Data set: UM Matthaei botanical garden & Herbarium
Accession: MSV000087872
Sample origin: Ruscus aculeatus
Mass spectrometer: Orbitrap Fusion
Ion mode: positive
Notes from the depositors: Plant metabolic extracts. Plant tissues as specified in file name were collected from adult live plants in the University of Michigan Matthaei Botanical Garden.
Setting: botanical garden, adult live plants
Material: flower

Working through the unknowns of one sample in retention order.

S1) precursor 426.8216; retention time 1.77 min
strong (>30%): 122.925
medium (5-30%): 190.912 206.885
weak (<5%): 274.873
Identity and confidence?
Likely inorganic or metal-containing ion. Estimated probability 0.80.

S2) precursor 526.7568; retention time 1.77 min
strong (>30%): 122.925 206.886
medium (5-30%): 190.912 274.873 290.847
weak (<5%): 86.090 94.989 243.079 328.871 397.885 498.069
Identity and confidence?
Likely inorganic or metal-containing ion. Estimated probability 0.80.

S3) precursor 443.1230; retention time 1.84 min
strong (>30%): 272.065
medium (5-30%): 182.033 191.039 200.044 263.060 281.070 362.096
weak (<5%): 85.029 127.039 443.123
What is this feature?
Ion formula probably C17H23N4O8S+. This ion alone may not settle the call. Estimated probability 0.59.
Peak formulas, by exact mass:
- 191.039 C8H7N4S+
- 263.060 C11H11N4O2S+ loss of C6H12O6
- 272.065 C10H12N2O7+•
- 281.070 C11H13N4O3S+ loss of C6H10O5
- 443.123 precursor

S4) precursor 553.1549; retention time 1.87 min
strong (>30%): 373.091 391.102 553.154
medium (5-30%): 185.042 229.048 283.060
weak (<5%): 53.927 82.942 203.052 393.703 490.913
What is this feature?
Ion formula probably C25H29O14+. Estimated probability 0.65.
Peak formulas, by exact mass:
- 283.060 C16H11O5+
- 391.102 C19H19O9+ loss of C6H10O5
- 553.154 precursor

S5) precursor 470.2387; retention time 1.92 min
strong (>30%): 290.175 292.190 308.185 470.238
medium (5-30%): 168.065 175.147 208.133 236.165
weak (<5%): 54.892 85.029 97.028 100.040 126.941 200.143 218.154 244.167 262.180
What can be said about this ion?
Ion formula probably C23H36NO9+. Estimated probability 0.71.
Peak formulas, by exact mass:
- 100.040 C4H6NO2+
- 168.065 C8H10NO3+
- 208.133 C12H18NO2+
- 218.154 C14H20NO+
- 236.165 C14H22NO2+
- 290.175 C17H24NO3+ loss of C6H12O6
- 292.190 C17H26NO3+ loss of C6H10O6
- 308.185 C17H26NO4+ loss of C6H10O5
- 470.238 precursor

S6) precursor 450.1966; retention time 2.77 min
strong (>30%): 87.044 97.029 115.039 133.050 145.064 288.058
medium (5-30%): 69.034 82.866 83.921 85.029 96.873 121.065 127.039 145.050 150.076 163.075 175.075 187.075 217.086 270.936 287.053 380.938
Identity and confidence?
[M+NH4]+ of C19H28O11; probably osmanthuside H, OCC1(O)COC(OCC2OC(OCCc3ccc(O)cc3)C(O)C(O)C2O)C1O or a near isomer. Likely class: Phenols. Estimated probability 0.89.
Peak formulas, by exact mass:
- 69.034 C4H5O+
- 85.029 C4H5O2+
- 87.044 C4H7O2+
- 97.029 C5H5O2+
- 115.039 C5H7O3+
- 121.065 C8H9O+
- 127.039 C6H7O3+
- 133.050 C5H9O4+
- 145.050 C6H9O4+
- 145.064 C10H9O+
- 150.076 C5H12NO4+
- 163.075 C10H11O2+
- 175.075 C11H11O2+
- 187.075 C12H11O2+
- 217.086 C13H13O3+

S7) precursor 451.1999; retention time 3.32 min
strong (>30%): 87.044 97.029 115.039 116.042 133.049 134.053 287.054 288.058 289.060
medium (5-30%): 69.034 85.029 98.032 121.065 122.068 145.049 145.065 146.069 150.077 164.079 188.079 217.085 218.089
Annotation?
[M+NH4]+ of C19H28O11; a weak lead is osmanthuside H, OCC1(O)COC(OCC2OC(OCCc3ccc(O)cc3)C(O)C(O)C2O)C1O or something close to it. What was isolated is the M+1 isotope of that ion. Estimated probability 0.70.

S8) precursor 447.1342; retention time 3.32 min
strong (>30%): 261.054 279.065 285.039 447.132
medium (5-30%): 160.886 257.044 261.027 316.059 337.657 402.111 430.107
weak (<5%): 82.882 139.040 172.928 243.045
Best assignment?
Candidate ion formulas, none certain: C20H23N4O6S+ (score 0.18, explains 85%). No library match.

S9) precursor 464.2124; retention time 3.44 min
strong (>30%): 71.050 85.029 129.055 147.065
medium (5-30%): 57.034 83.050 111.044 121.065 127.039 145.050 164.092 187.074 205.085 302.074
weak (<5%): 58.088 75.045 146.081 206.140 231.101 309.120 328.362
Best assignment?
[M+NH4]+ of C20H30O11; a weak lead is CC1OC(OCC2OC(OCCc3ccc(O)cc3)C(O)C(O)C2O)C(O)C(O)C1O or something close to it. Likely class: Organooxygen compounds. Estimated probability 0.51.
Peak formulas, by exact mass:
- 57.034 C3H5O+
- 71.050 C4H7O+
- 83.050 C5H7O+
- 85.029 C4H5O2+
- 111.044 C6H7O2+
- 121.065 C8H9O+
- 127.039 C6H7O3+
- 129.055 C6H9O3+
- 145.050 C6H9O4+
- 147.065 C6H11O4+
- 164.092 C6H14NO4+
- 205.085 C12H13O3+
- 206.140 C9H20NO4+
- 231.101 C14H15O3+
Structure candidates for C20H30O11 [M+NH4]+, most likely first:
- crosatoside B, CC1OC(OC2C(OCCc3ccc(O)cc3)OC(CO)C(O)C2O)C(O)C(O)C1O 0.08
- CC1OC(OCC2OC(Oc3ccc(CCO)cc3)C(O)C(O)C2O)C(O)C(O)C1O 0.07
- CC1OC(OCC2OC(OCCc3ccc(O)cc3)C(O)C(O)C2O)C(O)C(O)C1O 0.05
- other 0.80

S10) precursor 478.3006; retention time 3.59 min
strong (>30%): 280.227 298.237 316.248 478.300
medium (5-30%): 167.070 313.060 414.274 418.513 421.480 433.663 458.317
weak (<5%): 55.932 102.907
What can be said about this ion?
Ion formula probably C23H44NO9+. Estimated probability 0.84.
Peak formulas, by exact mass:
- 167.070 C9H11O3+
- 280.227 C17H30NO2+ loss of C6H14O7
- 298.237 C17H32NO3+ loss of C6H12O6
- 316.248 C17H34NO4+ loss of C6H10O5
- 478.300 precursor

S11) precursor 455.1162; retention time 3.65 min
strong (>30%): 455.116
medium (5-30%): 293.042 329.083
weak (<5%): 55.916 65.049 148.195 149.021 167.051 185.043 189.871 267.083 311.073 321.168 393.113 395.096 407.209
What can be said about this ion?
[M+Na]+ of C18H24O12; a weak lead is Licoagroside B, Cc1occc(=O)c1OC1OC(COC(=O)CC(C)(O)CC(=O)O)C(O)C(O)C1O or something close to it. Likely class: Saccharolipids. Estimated probability 0.66.
Peak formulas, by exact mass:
- 149.021 C6H6NaO3+
- 185.043 C6H10NaO5+
- 311.073 C12H16NaO8+ loss of C6H8O4
- 329.083 C12H18NaO9+ loss of C6H6O3
- 395.096 C16H20NaO10+ loss of C2H4O2
- 455.116 precursor
Structure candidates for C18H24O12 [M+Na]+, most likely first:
- Licoagroside B, Cc1occc(=O)c1OC1OC(COC(=O)CC(C)(O)CC(=O)O)C(O)C(O)C1O 0.66
- other 0.34

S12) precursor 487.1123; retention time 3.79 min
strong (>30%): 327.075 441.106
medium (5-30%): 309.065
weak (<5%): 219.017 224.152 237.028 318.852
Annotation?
Likely metal adduct ion. Estimated probability 0.55.

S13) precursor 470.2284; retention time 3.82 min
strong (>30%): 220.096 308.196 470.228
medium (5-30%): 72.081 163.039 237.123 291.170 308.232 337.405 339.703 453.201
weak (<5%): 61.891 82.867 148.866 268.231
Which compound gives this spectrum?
[M+H]+ of C25H31N3O6; a weak lead is NCCCN(CCCCNC(=O)C=Cc1ccc(O)c(O)c1)C(=O)C=Cc1ccc(O)c(O)c1 or something close to it. Estimated probability 0.52.
Peak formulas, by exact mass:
- 72.081 C4H10N+
- 163.039 C9H7O3+
- 220.096 C12H14NO3+
- 237.123 C12H17N2O3+
- 291.170 C16H23N2O3+ loss of C9H9NO3
- 308.196 C16H26N3O3+ loss of C9H6O3
- 453.201 C25H29N2O6+ loss of NH3
- 470.228 precursor
Structure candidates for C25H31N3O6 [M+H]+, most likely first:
- Di-caffeoyl-spermidine, O=C(C=Cc1ccc(O)c(O)c1)NCCCCNCCCNC(=O)C=Cc1ccc(O)c(O)c1 0.30
- NCCCCN(CCCNC(=O)C=Cc1ccc(O)c(O)c1)C(=O)C=Cc1ccc(O)c(O)c1 0.11
- NCCCN(CCCCNC(=O)C=Cc1ccc(O)c(O)c1)C(=O)C=Cc1ccc(O)c(O)c1 0.06
- other 0.53

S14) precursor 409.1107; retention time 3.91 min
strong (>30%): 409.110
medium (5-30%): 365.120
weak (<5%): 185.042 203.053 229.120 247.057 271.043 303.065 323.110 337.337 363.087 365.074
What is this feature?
[M+Na]+ of C17H22O10; a weak lead is O=C(O)CC(=O)OCC1OC(OCCc2ccc(O)cc2)C(O)C(O)C1O or something close to it. Estimated probability 0.51.
Peak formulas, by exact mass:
- 185.042 C6H10NaO5+
- 203.053 C6H12NaO6+
- 229.120 C13H18NaO2+ loss of C4H4O8
- 271.043 C9H12NaO8+ loss of C8H10O2
- 323.110 C14H20NaO7+ loss of C3H2O3
- 365.120 C16H22NaO8+ loss of CO2
- 409.110 precursor
Structure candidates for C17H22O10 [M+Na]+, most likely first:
- O=C(O)CC(=O)OCC1OC(OCCc2ccc(O)cc2)C(O)C(O)C1O 0.38
- O=C(O)CC(=O)OCC1OC(Oc2ccc(CCO)cc2)C(O)C(O)C1O (in silico) 0.05
- other 0.57

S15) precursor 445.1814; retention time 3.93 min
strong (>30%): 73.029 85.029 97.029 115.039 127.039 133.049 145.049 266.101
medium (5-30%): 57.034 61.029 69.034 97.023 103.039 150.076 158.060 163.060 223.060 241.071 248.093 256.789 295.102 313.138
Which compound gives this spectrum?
[M+NH4]+ of C19H25NO10; a weak lead is Vicianin, N#CC(OC1OC(COC2OCC(O)C(O)C2O)C(O)C(O)C1O)c1ccccc1 or something close to it. Estimated probability 0.51.
Peak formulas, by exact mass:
- 57.034 C3H5O+
- 61.029 C2H5O2+
- 69.034 C4H5O+
- 73.029 C3H5O2+
- 85.029 C4H5O2+
- 97.029 C5H5O2+
- 103.039 C4H7O3+
- 115.039 C5H7O3+
- 127.039 C6H7O3+
- 133.049 C5H9O4+
- 145.049 C6H9O4+
- 150.076 C5H12NO4+
- 158.060 C10H8NO+
- 163.060 C6H11O5+
- 223.060 C11H11O5+
- 241.071 C11H13O6+
- 295.102 C11H19O9+ loss of C8H10N2O
Structure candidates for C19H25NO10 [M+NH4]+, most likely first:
- Vicianin, N#CC(OC1OC(COC2OCC(O)C(O)C2O)C(O)C(O)C1O)c1ccccc1 0.38
- N#CCc1ccc(OC2OC(COC3OCC(O)C(O)C3O)C(O)C(O)C2O)cc1 (in silico) 0.04
- other 0.58

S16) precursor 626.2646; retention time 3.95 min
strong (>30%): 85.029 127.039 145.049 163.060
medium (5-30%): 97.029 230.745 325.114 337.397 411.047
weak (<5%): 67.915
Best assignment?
[M+NH4]+ of C26H40O16; a weak lead is OCC1OC(OCC2OC(OCCc3ccccc3)C(OC3OC(CO)C(O)C(O)C3O)C(O)C2O)C(O)C(O)C1O or something close to it. Likely class: Organooxygen compounds. Estimated probability 0.52.
Peak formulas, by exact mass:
- 85.029 C4H5O2+
- 97.029 C5H5O2+
- 127.039 C6H7O3+
- 145.049 C6H9O4+
- 163.060 C6H11O5+
- 325.114 C12H21O10+
Structure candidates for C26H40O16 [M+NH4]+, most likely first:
- OCC1OC(OCC2OC(OCCc3ccccc3)C(OC3OC(CO)C(O)C(O)C3O)C(O)C2O)C(O)C(O)C1O 0.12
- other 0.88

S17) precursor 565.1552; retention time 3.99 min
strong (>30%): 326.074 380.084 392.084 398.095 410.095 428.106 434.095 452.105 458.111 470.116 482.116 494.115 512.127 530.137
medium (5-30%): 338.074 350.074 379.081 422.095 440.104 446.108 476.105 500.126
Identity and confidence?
Composition C26H29O14+; not identified further. This scan alone may not settle the call. Some main peaks are unassigned, so the spectrum may be mixed.

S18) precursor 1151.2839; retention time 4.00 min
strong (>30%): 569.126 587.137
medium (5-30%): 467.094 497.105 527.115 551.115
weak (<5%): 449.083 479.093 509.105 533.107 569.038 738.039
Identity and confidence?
Composition C52H56NaO28+; not identified further. Some main peaks are unassigned, so the spectrum may be mixed.

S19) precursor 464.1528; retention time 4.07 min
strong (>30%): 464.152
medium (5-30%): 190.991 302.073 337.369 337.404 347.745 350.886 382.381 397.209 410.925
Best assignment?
Composition C20H27NNaO10+; not identified further. This ion alone may not settle the call.

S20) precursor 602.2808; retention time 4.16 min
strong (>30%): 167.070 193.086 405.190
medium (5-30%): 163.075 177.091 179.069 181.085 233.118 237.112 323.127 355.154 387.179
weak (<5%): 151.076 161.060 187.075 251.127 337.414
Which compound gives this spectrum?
[M+NH4]+ of C28H40O13; a weak lead is COc1cc(CC(CO)C(COC2OC(CO)C(O)C(O)C2O)Cc2cc(OC)c(O)c(OC)c2)cc(OC)c1O or something close to it. Likely class: Lignan glycosides. Estimated probability 0.51.
Peak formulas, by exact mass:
- 163.075 C10H11O2+
- 167.070 C9H11O3+
- 177.091 C11H13O2+
- 179.069 C10H11O3+
- 181.085 C10H13O3+
- 193.086 C11H13O3+
- 233.118 C14H17O3+
- 237.112 C13H17O4+
- 405.190 C22H29O7+ loss of C6H15NO6
Structure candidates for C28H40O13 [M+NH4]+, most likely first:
- COc1cc(CC(CO)C(COC2OC(CO)C(O)C(O)C2O)Cc2cc(OC)c(O)c(OC)c2)cc(OC)c1O 0.23
- COCC(Cc1cc(OC)c(O)c(OC)c1)C(COC1OC(CO)C(O)C(O)C1O)Cc1cc(O)c(O)c(OC)c1 0.04
- COc1cc(CC(CO)C(CO)Cc2cc(OC)c(OC3OC(CO)C(O)C(O)C3O)c(OC)c2)cc(OC)c1O 0.03
- other 0.70

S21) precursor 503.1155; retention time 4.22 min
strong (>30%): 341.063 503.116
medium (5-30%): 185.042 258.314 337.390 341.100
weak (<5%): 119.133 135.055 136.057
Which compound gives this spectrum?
Ion formula probably C22H24NaO12+. Estimated probability 0.86.
Peak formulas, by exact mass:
- 185.042 C6H10NaO5+
- 341.063 C16H14NaO7+ loss of C6H10O5
- 341.100 C17H18NaO6+ loss of C5H6O6
- 503.116 precursor

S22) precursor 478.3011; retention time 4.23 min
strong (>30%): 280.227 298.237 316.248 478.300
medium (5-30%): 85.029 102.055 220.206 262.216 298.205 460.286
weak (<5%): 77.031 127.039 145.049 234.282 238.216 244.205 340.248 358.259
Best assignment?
Ion formula probably C23H44NO9+. Estimated probability 0.90.
Peak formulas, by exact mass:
- 85.029 C4H5O2+
- 102.055 C4H8NO2+
- 145.049 C6H9O4+
- 220.206 C15H26N+
- 238.216 C15H28NO+
- 262.216 C17H28NO+
- 280.227 C17H30NO2+ loss of C6H14O7
- 298.237 C17H32NO3+ loss of C6H12O6
- 316.248 C17H34NO4+ loss of C6H10O5
- 478.300 precursor
